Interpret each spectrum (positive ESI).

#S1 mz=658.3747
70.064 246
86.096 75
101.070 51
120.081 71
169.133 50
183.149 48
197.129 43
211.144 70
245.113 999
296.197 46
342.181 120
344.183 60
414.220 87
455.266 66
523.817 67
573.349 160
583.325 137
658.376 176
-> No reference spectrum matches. Formula: undetermined. Small ions: 101.070 C4H9N2O+, 86.096 C5H12N+, 70.064 C4H8N+. Possible markers: 70.064 (proline immonium). It comes off at 7.4 min.

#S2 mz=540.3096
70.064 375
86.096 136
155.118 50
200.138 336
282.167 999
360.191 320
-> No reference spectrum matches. Formula candidates: C35H42NO4+, score 0.27. Small ions: 86.096 C5H12N+, 70.064 C4H8N+. Possible markers: 70.064 (proline immonium). It comes off at 7.3 min.

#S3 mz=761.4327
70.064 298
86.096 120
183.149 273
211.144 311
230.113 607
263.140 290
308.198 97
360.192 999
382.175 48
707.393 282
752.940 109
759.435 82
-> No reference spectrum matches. Formula: undetermined. Small ions: 86.096 C5H12N+, 70.064 C4H8N+. Possible markers: 70.064 (proline immonium). It comes off at 7.3 min.

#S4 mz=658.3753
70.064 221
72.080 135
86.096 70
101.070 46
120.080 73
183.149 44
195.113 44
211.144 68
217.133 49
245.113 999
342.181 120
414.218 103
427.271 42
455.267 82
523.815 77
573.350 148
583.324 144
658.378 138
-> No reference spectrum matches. Formula: undetermined. Small ions: 86.096 C5H12N+, 72.080 C4H10N+, 70.064 C4H8N+. Possible markers: 70.064 (proline immonium). It comes off at 7.7 min.

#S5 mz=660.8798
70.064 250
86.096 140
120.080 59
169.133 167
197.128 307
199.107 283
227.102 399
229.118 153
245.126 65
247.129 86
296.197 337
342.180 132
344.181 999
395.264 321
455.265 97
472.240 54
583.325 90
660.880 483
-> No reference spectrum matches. Formula: undetermined. Small ions: 86.096 C5H12N+, 70.064 C4H8N+. Possible markers: 70.064 (proline immonium). It comes off at 7.3 min.

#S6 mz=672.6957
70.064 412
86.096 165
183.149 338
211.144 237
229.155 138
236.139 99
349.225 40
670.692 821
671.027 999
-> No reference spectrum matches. Formula: undetermined. Small ions: 86.096 C5H12N+, 70.064 C4H8N+. Possible markers: 86.096 (leucine or isoleucine immonium), 70.064 (proline immonium). It comes off at 7.6 min.

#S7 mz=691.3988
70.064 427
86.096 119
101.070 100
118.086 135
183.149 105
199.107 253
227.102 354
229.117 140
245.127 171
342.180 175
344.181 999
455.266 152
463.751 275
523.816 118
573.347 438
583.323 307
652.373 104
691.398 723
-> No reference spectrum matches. Formula: undetermined. Small ions: 118.086 C5H12NO2+, 101.070 C4H9N2O+, 86.096 C5H12N+, 70.064 C4H8N+. Possible markers: 70.064 (proline immonium). It comes off at 8.1 min.

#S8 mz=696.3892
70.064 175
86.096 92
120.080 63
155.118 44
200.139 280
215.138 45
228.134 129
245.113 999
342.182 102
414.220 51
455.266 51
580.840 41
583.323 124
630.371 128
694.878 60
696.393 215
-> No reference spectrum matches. Formula: undetermined. Small ions: 86.096 C5H12N+, 70.064 C4H8N+. Possible markers: 70.064 (proline immonium). It comes off at 7.5 min.

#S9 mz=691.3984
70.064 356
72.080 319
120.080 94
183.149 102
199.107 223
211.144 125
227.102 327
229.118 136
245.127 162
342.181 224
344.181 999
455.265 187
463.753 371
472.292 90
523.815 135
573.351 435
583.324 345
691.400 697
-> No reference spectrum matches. Formula: undetermined. Small ions: 72.080 C4H10N+, 70.064 C4H8N+. Possible markers: 70.064 (proline immonium). It comes off at 7.8 min.

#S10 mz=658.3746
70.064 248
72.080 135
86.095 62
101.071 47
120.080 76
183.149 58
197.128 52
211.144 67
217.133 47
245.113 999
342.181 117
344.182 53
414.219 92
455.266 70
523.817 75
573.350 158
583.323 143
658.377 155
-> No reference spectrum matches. Formula: undetermined. Small ions: 86.095 C5H12N+, 72.080 C4H10N+, 70.064 C4H8N+. Possible markers: 70.064 (proline immonium). It comes off at 7.4 min.

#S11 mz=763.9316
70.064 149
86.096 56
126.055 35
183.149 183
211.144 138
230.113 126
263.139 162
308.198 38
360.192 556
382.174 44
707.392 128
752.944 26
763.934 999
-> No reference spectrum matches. Formula: undetermined. Small ions: 86.096 C5H12N+, 70.064 C4H8N+. Possible markers: 70.064 (proline immonium). It comes off at 7.3 min.

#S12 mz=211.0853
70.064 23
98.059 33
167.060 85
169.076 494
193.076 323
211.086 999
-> Likely 1-acetyl beta carboline, CC(=O)c1nccc2c1[nH]c1ccccc12 (C13H10N2O, [M+H]+). (p = 0.74). It comes off at 7.6 min.
Structure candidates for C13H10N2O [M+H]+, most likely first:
  1-acetyl beta carboline, CC(=O)c1nccc2c1[nH]c1ccccc12 (0.74)
  1-(3H-benzo[e]benzimidazol-2-yl)ethanone, CC(=O)c1nc2c(ccc3ccccc32)[nH]1 (0.05)
  none of these (0.21)
Peak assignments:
  167.060: C11H7N2+ (C2H4O lost)
  169.076: C11H9N2+ (C2H2O lost)
  193.076: C13H9N2+ (H2O lost)
  211.086: C13H11N2O+ (precursor)

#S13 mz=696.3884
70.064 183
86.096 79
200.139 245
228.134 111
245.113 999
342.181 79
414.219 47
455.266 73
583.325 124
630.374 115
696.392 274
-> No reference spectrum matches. Formula: undetermined. Small ions: 86.096 C5H12N+, 70.064 C4H8N+. Possible markers: 70.064 (proline immonium). It comes off at 7.7 min.

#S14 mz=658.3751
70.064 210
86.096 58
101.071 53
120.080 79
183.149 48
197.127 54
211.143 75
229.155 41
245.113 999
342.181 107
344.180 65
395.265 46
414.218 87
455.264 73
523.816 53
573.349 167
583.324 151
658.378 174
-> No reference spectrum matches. Formula: undetermined. Small ions: 101.071 C4H9N2O+, 86.096 C5H12N+, 70.064 C4H8N+. Possible markers: 70.064 (proline immonium). It comes off at 7.4 min.

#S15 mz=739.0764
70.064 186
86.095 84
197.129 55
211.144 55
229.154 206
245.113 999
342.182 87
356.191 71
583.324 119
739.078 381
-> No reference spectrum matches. Formula: undetermined. Small ions: 86.095 C5H12N+, 70.064 C4H8N+. Possible markers: 70.064 (proline immonium). It comes off at 7.4 min.

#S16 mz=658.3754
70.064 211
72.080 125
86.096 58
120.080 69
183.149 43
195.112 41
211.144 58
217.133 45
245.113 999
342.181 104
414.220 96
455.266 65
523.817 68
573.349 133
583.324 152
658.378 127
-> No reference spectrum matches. Formula: undetermined. Small ions: 86.096 C5H12N+, 72.080 C4H10N+, 70.064 C4H8N+. Possible markers: 70.064 (proline immonium). It comes off at 7.7 min.

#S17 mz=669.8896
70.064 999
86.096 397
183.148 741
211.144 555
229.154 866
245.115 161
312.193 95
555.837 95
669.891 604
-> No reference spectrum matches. Formula: undetermined. Small ions: 86.096 C5H12N+, 70.064 C4H8N+. Possible markers: 86.096 (leucine or isoleucine immonium), 70.064 (proline immonium). It comes off at 7.6 min.

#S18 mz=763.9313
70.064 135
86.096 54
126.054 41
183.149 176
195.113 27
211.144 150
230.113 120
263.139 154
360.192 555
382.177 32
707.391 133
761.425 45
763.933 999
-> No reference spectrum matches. Formula: undetermined. Small ions: 86.096 C5H12N+, 70.064 C4H8N+. Possible markers: 70.064 (proline immonium). It comes off at 7.4 min.

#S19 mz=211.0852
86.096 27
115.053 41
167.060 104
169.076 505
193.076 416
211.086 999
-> Likely 1-acetyl beta carboline, CC(=O)c1nccc2c1[nH]c1ccccc12 (C13H10N2O, [M+H]+). (p = 0.74). It comes off at 7.6 min.
Structure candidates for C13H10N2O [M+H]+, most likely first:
  1-acetyl beta carboline, CC(=O)c1nccc2c1[nH]c1ccccc12 (0.74)
  1-(3H-benzo[e]benzimidazol-2-yl)ethanone, CC(=O)c1nc2c(ccc3ccccc32)[nH]1 (0.05)
  none of these (0.21)
Peak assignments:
  115.053: C9H7+ (C4H4N2O lost)
  167.060: C11H7N2+ (C2H4O lost)
  169.076: C11H9N2+ (C2H2O lost)
  193.076: C13H9N2+ (H2O lost)
  211.086: C13H11N2O+ (precursor)

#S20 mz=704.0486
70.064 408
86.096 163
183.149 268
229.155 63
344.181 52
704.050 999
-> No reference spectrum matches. Formula: undetermined. Small ions: 86.096 C5H12N+, 70.064 C4H8N+. Possible markers: 86.096 (leucine or isoleucine immonium), 70.064 (proline immonium). It comes off at 8.0 min.

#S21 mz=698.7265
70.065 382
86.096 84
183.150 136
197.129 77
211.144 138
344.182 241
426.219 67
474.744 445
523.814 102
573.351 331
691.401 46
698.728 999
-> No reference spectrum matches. Formula: undetermined. Small ions: 86.096 C5H12N+, 70.065 C4H8N+. Possible markers: 86.096 (leucine or isoleucine immonium), 70.065 (proline immonium). It comes off at 8.0 min.

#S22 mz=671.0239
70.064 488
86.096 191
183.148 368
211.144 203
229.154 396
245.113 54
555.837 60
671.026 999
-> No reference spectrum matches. Formula: undetermined. Small ions: 86.096 C5H12N+, 70.064 C4H8N+. Possible markers: 86.096 (leucine or isoleucine immonium), 70.064 (proline immonium). It comes off at 7.5 min.

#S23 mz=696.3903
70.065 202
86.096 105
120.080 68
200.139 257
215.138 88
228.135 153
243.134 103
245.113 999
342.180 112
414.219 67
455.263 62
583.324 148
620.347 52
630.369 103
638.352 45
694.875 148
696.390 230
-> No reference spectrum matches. Formula: undetermined. Small ions: 86.096 C5H12N+, 70.065 C4H8N+. Possible markers: 70.065 (proline immonium). It comes off at 7.4 min.

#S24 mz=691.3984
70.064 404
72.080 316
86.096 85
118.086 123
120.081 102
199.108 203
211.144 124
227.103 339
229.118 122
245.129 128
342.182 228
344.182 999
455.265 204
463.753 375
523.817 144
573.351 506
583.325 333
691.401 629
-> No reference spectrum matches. Formula: undetermined. Small ions: 118.086 C5H12NO2+, 86.096 C5H12N+, 72.080 C4H10N+, 70.064 C4H8N+. Possible markers: 70.064 (proline immonium). It comes off at 7.8 min.

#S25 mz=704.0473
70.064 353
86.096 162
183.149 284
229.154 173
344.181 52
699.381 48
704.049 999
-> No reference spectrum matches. Formula: undetermined. Small ions: 86.096 C5H12N+, 70.064 C4H8N+. Possible markers: 86.096 (leucine or isoleucine immonium), 70.064 (proline immonium). It comes off at 7.8 min.

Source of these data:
Organism: Burkholderia dolosa
MS platform: impact II
Strain: AU0645
Time: 24 h
Extract: solid-phase extraction
Treatment: untreated control
Medium: LB
Study: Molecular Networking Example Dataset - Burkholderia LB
